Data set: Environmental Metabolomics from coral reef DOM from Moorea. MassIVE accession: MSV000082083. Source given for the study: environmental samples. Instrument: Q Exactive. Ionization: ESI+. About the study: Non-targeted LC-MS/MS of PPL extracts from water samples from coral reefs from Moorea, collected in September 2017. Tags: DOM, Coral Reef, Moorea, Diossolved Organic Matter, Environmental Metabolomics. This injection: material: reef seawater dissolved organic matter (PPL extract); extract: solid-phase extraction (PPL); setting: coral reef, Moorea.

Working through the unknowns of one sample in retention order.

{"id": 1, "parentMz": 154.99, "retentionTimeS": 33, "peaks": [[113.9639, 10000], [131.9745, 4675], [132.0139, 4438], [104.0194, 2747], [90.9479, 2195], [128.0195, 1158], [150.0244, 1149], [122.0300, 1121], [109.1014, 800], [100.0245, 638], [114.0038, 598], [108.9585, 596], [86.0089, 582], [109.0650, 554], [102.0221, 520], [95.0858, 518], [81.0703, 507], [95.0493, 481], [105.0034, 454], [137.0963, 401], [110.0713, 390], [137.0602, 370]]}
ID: Reads as iron adduct ion (FeC4H7N2O+). A better scan would help confirm this.

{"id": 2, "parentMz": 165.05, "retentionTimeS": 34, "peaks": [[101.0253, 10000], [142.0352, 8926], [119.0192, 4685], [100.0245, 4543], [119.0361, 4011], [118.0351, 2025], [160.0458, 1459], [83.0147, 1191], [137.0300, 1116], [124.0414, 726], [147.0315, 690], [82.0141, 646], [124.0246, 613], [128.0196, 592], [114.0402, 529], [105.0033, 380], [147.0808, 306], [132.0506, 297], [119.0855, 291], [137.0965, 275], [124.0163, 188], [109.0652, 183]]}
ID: Reads as magnesium adduct ion (MgC6H9N2O2+).

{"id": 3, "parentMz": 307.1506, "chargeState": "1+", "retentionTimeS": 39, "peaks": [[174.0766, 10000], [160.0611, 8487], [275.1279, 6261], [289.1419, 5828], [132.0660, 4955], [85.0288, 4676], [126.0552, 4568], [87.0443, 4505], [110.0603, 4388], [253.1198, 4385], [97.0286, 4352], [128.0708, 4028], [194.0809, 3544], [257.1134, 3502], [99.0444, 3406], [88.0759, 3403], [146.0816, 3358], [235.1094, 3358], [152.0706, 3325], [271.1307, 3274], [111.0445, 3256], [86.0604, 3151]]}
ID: Small ions: 146.0816 C6H12NO3+, 132.0660 C5H10NO3+, 128.0708 C6H10NO2+, 126.0552 C6H8NO2+, 111.0445 C6H7O2+, 110.0603 C6H8NO+, 99.0444 C5H7O2+, 97.0286 C5H5O2+, 88.0759 C4H10NO+, 87.0443 C4H7O2+, 86.0604 C4H8NO+, 85.0288 C4H5O2+. No confident formula. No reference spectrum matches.

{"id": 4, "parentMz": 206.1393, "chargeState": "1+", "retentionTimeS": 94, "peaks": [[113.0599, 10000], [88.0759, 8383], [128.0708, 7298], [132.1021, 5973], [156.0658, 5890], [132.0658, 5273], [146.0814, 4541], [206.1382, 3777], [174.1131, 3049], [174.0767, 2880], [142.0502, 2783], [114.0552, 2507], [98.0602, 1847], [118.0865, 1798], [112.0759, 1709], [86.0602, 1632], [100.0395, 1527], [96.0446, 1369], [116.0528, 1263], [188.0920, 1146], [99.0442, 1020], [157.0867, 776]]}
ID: Small ions: 174.1131 C8H16NO3+, 146.0814 C6H12NO3+, 132.1021 C6H14NO2+, 132.0658 C5H10NO3+, 118.0865 C5H12NO2+, 88.0759 C4H10NO+, 86.0602 C4H8NO+. No confident formula. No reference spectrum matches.

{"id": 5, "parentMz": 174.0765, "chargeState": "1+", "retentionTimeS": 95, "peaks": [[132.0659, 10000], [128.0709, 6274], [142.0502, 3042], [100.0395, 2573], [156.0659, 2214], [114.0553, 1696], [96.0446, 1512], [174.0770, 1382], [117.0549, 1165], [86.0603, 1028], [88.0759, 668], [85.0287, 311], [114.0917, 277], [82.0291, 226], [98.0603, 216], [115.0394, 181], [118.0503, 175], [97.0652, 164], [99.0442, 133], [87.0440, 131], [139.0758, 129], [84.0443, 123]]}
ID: Small ions: 156.0659 C7H10NO3+, 142.0502 C6H8NO3+, 132.0659 C5H10NO3+, 128.0709 C6H10NO2+, 117.0549 C5H9O3+, 114.0553 C5H8NO2+, 100.0395 C4H6NO2+, 96.0446 C5H6NO+, 88.0759 C4H10NO+, 86.0603 C4H8NO+. No confident formula. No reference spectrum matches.

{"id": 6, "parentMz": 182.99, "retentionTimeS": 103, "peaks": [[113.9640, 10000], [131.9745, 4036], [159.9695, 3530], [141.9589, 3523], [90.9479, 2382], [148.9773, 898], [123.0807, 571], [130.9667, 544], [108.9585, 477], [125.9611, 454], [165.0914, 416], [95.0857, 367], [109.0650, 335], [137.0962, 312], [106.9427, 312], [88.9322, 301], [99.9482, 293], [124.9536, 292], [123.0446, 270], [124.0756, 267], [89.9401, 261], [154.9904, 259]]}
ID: Likely inorganic or metal-containing ion.

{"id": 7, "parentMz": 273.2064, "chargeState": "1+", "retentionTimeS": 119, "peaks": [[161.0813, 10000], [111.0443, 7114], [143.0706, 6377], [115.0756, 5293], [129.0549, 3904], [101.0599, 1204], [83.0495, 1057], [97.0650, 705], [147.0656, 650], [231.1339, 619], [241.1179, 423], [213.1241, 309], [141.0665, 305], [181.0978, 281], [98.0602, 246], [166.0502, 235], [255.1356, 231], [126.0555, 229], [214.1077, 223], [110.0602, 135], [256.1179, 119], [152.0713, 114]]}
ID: Small ions: 143.0706 C7H11O3+, 129.0549 C6H9O3+, 115.0756 C6H11O2+, 101.0599 C5H9O2+, 97.0650 C6H9O+, 83.0495 C5H7O+. No confident formula. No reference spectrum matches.

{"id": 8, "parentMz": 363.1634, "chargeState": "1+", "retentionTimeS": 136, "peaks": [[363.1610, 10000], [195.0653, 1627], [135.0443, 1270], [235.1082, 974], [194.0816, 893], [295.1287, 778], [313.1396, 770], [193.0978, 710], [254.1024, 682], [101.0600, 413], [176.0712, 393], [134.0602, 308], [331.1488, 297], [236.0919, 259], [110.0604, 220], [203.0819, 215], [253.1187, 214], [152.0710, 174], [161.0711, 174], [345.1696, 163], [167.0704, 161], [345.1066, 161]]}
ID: Small ions: 152.0710 C8H10NO2+, 110.0604 C6H8NO+, 101.0600 C5H9O2+. No confident formula. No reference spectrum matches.

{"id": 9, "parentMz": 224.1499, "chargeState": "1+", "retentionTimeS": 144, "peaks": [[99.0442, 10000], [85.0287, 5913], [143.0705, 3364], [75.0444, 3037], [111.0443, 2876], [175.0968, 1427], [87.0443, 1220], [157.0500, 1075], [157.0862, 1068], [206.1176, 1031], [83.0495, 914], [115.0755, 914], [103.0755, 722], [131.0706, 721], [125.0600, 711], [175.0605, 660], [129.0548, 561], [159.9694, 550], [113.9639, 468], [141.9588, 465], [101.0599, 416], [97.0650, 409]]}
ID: Small ions: 75.0444 C3H7O2+. No confident formula. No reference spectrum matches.

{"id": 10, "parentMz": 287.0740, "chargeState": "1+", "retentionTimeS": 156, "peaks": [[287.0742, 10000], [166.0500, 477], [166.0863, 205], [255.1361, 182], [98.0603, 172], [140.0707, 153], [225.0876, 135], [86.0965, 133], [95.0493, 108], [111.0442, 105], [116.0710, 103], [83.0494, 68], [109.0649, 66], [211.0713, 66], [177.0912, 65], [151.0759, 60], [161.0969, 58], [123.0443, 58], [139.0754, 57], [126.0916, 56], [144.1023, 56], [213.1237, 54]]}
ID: Small ions: 123.0443 C7H7O2+, 116.0710 C5H10NO2+, 111.0442 C6H7O2+, 98.0603 C5H8NO+, 95.0493 C6H7O+, 86.0965 C5H12N+, 83.0494 C5H7O+. No confident formula. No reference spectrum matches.

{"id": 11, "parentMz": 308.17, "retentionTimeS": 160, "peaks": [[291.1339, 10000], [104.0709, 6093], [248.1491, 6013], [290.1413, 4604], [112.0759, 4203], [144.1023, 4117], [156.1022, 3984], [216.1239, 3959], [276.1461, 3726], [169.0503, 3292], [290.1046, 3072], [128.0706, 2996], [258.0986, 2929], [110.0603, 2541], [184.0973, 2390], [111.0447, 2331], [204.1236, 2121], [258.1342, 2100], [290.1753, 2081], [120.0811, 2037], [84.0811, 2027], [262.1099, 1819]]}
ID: Small ions: 156.1022 C8H14NO2+, 144.1023 C7H14NO2+, 120.0811 C8H10N+, 112.0759 C6H10NO+, 111.0447 C6H7O2+, 110.0603 C6H8NO+, 104.0709 C4H10NO2+, 84.0811 C5H10N+. No confident formula. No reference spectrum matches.

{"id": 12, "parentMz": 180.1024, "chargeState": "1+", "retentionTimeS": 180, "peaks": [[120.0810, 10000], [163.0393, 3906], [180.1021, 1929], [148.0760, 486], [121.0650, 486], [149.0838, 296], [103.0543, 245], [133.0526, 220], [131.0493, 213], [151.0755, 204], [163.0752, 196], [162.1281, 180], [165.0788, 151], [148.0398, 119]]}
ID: Small ions: 120.0810 C8H10N+. No confident formula. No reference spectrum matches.

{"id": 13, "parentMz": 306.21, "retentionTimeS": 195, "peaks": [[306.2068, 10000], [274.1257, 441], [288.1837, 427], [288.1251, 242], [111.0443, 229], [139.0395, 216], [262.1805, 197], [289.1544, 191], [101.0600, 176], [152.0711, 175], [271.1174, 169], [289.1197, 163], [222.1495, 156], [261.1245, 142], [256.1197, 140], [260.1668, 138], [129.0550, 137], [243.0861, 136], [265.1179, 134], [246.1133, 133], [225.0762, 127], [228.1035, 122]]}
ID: Small ions: 101.0600 C5H9O2+. No confident formula. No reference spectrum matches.

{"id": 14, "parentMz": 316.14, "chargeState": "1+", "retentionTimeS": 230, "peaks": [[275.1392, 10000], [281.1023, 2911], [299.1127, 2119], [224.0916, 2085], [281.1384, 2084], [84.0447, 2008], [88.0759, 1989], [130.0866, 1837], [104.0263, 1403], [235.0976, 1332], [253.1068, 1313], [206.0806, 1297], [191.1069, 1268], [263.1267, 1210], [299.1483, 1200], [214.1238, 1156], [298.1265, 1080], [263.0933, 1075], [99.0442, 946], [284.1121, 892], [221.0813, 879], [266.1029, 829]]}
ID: Small ions: 130.0866 C6H12NO2+, 99.0442 C5H7O2+, 88.0759 C4H10NO+, 84.0447 C4H6NO+. No confident formula. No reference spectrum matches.

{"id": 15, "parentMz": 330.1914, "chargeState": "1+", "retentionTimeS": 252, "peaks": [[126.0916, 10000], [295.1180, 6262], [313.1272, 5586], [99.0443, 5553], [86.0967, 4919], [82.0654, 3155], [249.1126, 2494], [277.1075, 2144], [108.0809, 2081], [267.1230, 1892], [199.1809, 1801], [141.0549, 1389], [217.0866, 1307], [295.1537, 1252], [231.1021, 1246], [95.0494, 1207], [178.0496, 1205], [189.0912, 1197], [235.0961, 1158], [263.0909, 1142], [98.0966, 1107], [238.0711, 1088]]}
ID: Small ions: 141.0549 C7H9O3+, 126.0916 C7H12NO+, 108.0809 C7H10N+, 99.0443 C5H7O2+, 98.0966 C6H12N+, 95.0494 C6H7O+, 86.0967 C5H12N+, 82.0654 C5H8N+. No confident formula. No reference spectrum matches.

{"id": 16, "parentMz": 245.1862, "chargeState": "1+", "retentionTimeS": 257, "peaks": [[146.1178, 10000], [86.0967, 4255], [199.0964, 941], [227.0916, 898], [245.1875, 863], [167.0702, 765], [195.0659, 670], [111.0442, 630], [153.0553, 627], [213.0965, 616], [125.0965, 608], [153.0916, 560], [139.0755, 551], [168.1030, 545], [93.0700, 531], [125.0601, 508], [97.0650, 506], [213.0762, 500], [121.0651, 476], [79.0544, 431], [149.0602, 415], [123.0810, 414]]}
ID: Small ions: 146.1178 C7H16NO2+, 125.0965 C8H13O+, 97.0650 C6H9O+, 93.0700 C7H9+, 86.0967 C5H12N+. No confident formula. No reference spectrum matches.

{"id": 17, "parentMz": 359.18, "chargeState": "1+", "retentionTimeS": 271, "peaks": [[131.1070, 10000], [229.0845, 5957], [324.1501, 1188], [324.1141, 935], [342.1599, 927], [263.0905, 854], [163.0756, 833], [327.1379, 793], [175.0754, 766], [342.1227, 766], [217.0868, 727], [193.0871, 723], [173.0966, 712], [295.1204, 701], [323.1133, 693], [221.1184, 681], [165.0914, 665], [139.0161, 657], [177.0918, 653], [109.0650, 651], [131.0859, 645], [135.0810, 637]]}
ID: Small ions: 135.0810 C9H11O+, 131.1070 C7H15O2+, 131.0859 C10H11+, 109.0650 C7H9O+. No confident formula. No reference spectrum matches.

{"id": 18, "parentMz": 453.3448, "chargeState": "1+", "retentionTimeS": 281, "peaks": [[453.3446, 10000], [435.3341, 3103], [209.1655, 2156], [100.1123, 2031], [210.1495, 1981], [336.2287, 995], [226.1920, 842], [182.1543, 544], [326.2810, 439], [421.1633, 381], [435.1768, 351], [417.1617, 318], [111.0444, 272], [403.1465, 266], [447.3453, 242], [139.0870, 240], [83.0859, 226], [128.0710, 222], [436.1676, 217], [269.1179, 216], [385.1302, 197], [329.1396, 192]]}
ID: Small ions: 139.0870 C7H11N2O+, 128.0710 C6H10NO2+, 111.0444 C6H7O2+, 100.1123 C6H14N+, 83.0859 C6H11+. No confident formula. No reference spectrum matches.

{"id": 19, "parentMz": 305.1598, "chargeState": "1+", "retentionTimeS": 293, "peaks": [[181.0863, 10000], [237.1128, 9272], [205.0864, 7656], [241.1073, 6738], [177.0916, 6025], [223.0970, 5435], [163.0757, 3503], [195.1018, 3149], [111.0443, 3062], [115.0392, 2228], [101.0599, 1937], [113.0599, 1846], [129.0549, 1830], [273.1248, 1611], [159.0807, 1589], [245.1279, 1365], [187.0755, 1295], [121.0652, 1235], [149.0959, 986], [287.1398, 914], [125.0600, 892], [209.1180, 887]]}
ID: Small ions: 129.0549 C6H9O3+, 125.0600 C7H9O2+, 115.0392 C5H7O3+, 113.0599 C6H9O2+, 111.0443 C6H7O2+, 101.0599 C5H9O2+. No confident formula. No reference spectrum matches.

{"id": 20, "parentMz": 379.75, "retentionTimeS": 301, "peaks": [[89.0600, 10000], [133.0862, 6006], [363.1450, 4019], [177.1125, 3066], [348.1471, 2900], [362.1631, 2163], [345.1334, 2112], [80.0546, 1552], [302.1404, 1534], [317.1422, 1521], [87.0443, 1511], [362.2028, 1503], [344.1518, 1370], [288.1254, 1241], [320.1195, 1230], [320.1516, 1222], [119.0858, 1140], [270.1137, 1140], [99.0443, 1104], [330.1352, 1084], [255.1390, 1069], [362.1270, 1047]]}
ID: Small ions: 133.0862 C6H13O3+, 119.0858 C9H11+, 99.0443 C5H7O2+, 89.0600 C4H9O2+, 87.0443 C4H7O2+. No confident formula. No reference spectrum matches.

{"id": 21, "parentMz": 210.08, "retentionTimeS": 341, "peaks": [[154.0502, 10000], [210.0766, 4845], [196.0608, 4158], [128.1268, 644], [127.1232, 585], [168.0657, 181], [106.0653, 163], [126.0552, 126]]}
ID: No confident formula. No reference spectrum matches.

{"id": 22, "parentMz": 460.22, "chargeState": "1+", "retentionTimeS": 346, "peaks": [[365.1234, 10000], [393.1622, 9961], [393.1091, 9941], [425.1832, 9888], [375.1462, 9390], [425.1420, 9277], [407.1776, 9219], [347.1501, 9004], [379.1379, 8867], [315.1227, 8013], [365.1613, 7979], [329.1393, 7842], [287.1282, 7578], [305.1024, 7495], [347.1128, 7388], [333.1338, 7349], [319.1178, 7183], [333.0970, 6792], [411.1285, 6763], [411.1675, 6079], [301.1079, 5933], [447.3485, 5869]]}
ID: Reads as calcium adduct ion (CaC18H39NO8Na+).
